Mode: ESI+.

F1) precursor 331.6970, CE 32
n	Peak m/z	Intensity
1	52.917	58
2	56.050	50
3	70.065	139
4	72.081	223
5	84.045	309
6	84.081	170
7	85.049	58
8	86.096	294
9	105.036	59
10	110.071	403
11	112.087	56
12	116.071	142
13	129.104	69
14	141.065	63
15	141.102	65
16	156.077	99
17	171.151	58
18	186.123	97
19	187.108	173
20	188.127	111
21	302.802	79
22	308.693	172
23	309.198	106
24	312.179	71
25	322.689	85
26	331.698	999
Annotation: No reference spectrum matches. No formula scored well. Fragments with one fitting formula: 116.071 C5H10NO2+, 112.087 C5H10N3+, 110.071 C5H8N3+, 86.096 C5H12N+, 84.081 C5H10N+, 84.045 C4H6NO+, 72.081 C4H10N+, 70.065 C4H8N+, 56.050 C3H6N+. Observed at 327 s.

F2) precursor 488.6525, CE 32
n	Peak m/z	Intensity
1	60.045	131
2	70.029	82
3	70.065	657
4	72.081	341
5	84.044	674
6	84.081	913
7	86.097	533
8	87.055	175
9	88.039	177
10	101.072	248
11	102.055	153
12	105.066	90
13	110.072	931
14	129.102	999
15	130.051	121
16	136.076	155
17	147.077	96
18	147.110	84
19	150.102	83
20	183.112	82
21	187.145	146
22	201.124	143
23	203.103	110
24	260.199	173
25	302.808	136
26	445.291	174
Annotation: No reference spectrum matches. No formula scored well. Fragments with one fitting formula: 150.102 C8H12N3+, 147.077 C5H11N2O3+, 136.076 C8H10NO+, 130.051 C5H8NO3+, 129.102 C6H13N2O+, 110.072 C5H8N3+, 105.066 C3H9N2O2+, 102.055 C4H8NO2+, 101.072 C4H9N2O+, 88.039 C3H6NO2+, 87.055 C3H7N2O+, 86.097 C5H12N+, 84.081 C5H10N+, 84.044 C4H6NO+, 72.081 C4H10N+, 70.065 C4H8N+, 70.029 C3H4NO+, 60.045 C2H6NO+. The spectrum may be mixed. Observed at 327 s.

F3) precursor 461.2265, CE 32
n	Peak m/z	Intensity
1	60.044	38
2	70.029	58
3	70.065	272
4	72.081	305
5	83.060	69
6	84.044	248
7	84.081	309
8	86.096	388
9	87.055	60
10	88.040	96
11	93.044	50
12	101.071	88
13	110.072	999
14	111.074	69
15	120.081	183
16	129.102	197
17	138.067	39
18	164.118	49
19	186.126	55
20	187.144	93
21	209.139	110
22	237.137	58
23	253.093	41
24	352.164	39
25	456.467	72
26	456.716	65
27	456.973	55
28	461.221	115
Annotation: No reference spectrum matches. No formula scored well. Fragments with one fitting formula: 129.102 C6H13N2O+, 120.081 C8H10N+, 110.072 C5H8N3+, 101.071 C4H9N2O+, 88.040 C3H6NO2+, 87.055 C3H7N2O+, 86.096 C5H12N+, 84.081 C5H10N+, 84.044 C4H6NO+, 83.060 C4H7N2+, 72.081 C4H10N+, 70.065 C4H8N+, 70.029 C3H4NO+. The spectrum may be mixed. Observed at 328 s.

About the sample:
Organism or sample type: Homo sapiens
Mass spectrometer: Thermo Q Exactive HF-X Orbitrap
Study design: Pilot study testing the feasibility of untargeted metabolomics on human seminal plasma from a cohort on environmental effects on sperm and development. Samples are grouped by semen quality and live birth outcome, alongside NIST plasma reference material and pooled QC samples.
This injection: clinical group: low semen quality; birth outcome: Not-live birth; material: seminal plasma; chromatography: Reversed phase; Acquity UPLC HSS T3 C18 (100 x 2.1mm, 1.8um)
Dataset: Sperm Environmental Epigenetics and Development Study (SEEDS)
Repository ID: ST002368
